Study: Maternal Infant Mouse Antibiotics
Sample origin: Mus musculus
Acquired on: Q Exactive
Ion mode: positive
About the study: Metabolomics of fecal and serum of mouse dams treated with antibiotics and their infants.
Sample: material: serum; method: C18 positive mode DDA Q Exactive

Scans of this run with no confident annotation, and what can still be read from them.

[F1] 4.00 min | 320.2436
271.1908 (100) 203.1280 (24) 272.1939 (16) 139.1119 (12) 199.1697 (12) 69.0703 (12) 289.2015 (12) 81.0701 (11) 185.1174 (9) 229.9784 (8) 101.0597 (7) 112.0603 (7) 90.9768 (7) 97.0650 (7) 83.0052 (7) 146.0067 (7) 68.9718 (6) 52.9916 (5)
C16H34NO5+; most likely C16H30O5 as [M+NH4]+. No structure assigned. Confidence 0.86.
Assigned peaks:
  69.0703 = C5H9+
  81.0701 = C6H9+
  97.0650 = C6H9O+
  101.0597 = C5H9O2+
  139.1119 = C9H15O+
  199.1697 = C12H23O2+
  203.1280 = C10H19O4+
  271.1908 = C15H27O4+ (CH7NO lost)
  289.2015 = C15H29O5+ (CH5N lost)

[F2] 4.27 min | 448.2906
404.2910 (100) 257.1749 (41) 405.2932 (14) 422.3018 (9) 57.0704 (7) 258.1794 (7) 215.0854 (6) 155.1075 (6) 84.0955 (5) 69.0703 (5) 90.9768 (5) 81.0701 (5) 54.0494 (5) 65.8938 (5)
Small ions: 69.0703 C5H9+, 57.0704 C4H9+.

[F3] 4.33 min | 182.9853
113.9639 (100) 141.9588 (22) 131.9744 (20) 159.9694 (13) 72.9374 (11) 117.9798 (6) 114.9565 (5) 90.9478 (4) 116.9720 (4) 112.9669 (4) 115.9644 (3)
Likely inorganic or metal-containing ion. Confidence 0.80.

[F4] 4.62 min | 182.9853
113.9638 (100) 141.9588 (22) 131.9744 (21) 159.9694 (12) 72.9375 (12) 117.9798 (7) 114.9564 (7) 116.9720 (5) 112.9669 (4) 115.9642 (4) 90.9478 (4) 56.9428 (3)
Likely inorganic or metal-containing ion. Confidence 0.80.

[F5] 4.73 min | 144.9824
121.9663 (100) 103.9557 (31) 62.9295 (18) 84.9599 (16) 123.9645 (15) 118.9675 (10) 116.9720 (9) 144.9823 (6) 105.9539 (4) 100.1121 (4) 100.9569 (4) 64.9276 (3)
Likely inorganic or metal-containing ion. Confidence 0.80.

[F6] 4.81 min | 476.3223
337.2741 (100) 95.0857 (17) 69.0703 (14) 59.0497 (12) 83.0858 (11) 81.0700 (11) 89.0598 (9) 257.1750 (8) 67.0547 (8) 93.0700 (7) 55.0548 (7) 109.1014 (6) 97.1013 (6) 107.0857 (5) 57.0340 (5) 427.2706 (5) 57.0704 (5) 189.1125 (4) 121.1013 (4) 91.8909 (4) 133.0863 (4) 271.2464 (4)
Tentative composition C24H46NO8+. Another ion of the same compound would help confirm this. Confidence 0.76.
Assigned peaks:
  55.0548 = C4H7+
  57.0340 = C3H5O+
  57.0704 = C4H9+
  59.0497 = C3H7O+
  67.0547 = C5H7+
  69.0703 = C5H9+
  81.0700 = C6H9+
  83.0858 = C6H11+
  89.0598 = C4H9O2+
  93.0700 = C7H9+
  95.0857 = C7H11+
  97.1013 = C7H13+
  107.0857 = C8H11+
  109.1014 = C8H13+
  121.1013 = C9H13+
  189.1125 = C9H17O4+
  257.1750 = C14H25O4+
  337.2741 = C21H37O3+
  427.2706 = C23H39O7+ (CH7NO lost)

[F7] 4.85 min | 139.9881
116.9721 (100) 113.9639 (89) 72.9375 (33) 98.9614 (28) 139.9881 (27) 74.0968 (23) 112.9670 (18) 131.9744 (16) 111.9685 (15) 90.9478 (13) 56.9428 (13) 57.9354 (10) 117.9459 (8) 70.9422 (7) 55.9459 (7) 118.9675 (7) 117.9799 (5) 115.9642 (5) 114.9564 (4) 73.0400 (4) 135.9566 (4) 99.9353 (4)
Likely inorganic or metal-containing ion. Confidence 0.80.

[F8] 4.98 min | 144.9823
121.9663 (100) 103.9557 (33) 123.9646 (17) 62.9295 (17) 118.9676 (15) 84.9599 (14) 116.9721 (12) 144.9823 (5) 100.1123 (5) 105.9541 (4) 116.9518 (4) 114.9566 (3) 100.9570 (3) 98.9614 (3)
Likely inorganic or metal-containing ion. Confidence 0.80.

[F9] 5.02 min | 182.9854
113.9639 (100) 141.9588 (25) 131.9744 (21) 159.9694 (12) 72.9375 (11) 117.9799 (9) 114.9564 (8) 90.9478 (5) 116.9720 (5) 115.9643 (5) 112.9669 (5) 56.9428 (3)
Likely inorganic or metal-containing ion. Confidence 0.80.

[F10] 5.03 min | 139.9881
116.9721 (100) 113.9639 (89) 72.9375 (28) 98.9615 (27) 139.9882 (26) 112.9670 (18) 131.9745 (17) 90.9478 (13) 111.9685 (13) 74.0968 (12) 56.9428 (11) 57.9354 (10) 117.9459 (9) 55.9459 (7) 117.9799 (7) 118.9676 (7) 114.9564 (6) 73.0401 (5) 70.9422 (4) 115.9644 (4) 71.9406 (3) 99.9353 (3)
Likely inorganic or metal-containing ion. Confidence 0.80.

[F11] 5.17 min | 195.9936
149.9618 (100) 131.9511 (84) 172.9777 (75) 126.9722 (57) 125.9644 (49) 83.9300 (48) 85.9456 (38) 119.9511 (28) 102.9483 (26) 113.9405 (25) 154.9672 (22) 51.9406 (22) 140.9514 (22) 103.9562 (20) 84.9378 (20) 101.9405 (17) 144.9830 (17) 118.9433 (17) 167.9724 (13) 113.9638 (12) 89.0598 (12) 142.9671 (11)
Likely inorganic or metal-containing ion. Confidence 0.80.

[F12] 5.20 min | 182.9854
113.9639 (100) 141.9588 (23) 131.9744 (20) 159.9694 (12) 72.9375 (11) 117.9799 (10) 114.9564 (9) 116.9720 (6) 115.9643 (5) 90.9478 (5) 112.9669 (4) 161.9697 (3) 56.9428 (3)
Likely inorganic or metal-containing ion. Confidence 0.80.

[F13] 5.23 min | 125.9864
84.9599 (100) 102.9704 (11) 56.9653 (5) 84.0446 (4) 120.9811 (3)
Reads as calcium adduct ion (CaC3H4NO2+). Confidence 0.65.

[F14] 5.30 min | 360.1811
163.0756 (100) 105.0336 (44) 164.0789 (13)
[M+NH4]+ of C20H22O5; best candidate, uncertain: Di(propylene glycol) dibenzoate, CC(COCC(C)OC(=O)c1ccccc1)OC(=O)c1ccccc1. Class: Benzene and substituted derivatives. Confidence 0.63.
Ranked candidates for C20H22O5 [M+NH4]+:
  0.63 Di(propylene glycol) dibenzoate, CC(COCC(C)OC(=O)c1ccccc1)OC(=O)c1ccccc1
  0.14 2-(2-benzoyloxypropoxy)propyl benzoate, CC(COC(=O)c1ccccc1)OCC(C)OC(=O)c1ccccc1
  0.06 2-(1-benzoyloxypropan-2-yloxy)propyl benzoate, CC(COC(=O)c1ccccc1)OC(C)COC(=O)c1ccccc1
  0.04 3-(3-benzoyloxypropoxy)propyl benzoate, O=C(OCCCOCCCOC(=O)c1ccccc1)c1ccccc1
  0.13 something else
Assigned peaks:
  105.0336 = C7H5O+
  163.0756 = C10H11O2+

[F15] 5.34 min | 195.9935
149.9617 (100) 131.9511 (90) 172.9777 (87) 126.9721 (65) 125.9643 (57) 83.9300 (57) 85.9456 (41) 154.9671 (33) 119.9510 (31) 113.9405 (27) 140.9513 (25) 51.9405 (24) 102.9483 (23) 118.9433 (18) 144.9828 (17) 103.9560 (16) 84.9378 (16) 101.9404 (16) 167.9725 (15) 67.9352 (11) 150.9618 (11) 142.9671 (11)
Likely inorganic or metal-containing ion. Confidence 0.80.

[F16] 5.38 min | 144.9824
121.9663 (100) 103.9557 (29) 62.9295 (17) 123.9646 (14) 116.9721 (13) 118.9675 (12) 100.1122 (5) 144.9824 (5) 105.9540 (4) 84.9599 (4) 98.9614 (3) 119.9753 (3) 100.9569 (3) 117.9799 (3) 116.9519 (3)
Likely inorganic or metal-containing ion. Confidence 0.80.

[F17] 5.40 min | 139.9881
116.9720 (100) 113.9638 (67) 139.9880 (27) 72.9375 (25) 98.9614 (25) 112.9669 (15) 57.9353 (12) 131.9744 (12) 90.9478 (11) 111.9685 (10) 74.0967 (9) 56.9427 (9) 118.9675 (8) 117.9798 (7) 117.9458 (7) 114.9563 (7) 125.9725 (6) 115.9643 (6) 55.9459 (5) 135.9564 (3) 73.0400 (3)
Likely inorganic or metal-containing ion. Confidence 0.80.

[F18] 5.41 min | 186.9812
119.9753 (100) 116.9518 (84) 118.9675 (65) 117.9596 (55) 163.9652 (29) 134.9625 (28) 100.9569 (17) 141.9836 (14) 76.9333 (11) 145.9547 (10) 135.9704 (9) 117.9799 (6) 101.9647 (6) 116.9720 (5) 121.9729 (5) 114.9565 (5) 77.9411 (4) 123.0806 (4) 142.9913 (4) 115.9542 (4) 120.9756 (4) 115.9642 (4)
Likely inorganic or metal-containing ion. Confidence 0.80.

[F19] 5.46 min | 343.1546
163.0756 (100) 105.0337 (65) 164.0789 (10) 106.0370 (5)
[M+H]+ of C20H22O5; best candidate, uncertain: Di(propylene glycol) dibenzoate, CC(COCC(C)OC(=O)c1ccccc1)OC(=O)c1ccccc1. Class: Benzene and substituted derivatives. Confidence 0.61.
Ranked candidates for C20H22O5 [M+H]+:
  0.61 Di(propylene glycol) dibenzoate, CC(COCC(C)OC(=O)c1ccccc1)OC(=O)c1ccccc1
  0.11 2-(2-benzoyloxypropoxy)propyl benzoate, CC(COC(=O)c1ccccc1)OCC(C)OC(=O)c1ccccc1
  0.10 3-(3-benzoyloxypropoxy)propyl benzoate, O=C(OCCCOCCCOC(=O)c1ccccc1)c1ccccc1
  0.09 2-(1-benzoyloxypropan-2-yloxy)propyl benzoate, CC(COC(=O)c1ccccc1)OC(C)COC(=O)c1ccccc1
  0.09 something else
Assigned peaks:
  105.0337 = C7H5O+
  163.0756 = C10H11O2+

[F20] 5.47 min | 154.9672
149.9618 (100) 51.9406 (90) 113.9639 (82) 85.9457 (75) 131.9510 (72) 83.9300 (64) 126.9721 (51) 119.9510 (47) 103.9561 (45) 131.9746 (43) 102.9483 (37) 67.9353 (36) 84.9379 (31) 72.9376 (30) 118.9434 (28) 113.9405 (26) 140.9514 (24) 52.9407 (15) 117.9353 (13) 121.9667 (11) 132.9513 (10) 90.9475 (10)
Likely inorganic or metal-containing ion. Confidence 0.80.

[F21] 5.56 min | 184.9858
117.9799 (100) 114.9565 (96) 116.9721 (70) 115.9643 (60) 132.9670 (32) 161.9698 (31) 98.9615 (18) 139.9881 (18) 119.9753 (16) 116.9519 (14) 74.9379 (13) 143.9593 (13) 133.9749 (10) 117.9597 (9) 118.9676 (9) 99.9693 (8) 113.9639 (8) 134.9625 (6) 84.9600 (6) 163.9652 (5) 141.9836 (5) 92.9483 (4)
Likely inorganic or metal-containing ion. Confidence 0.80.

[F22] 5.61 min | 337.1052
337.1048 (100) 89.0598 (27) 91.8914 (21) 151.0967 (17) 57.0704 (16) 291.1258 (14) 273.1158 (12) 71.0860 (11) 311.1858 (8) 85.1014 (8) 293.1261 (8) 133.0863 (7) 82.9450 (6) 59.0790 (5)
Tentative composition C18H18NaO5+. This scan alone may not settle the call.
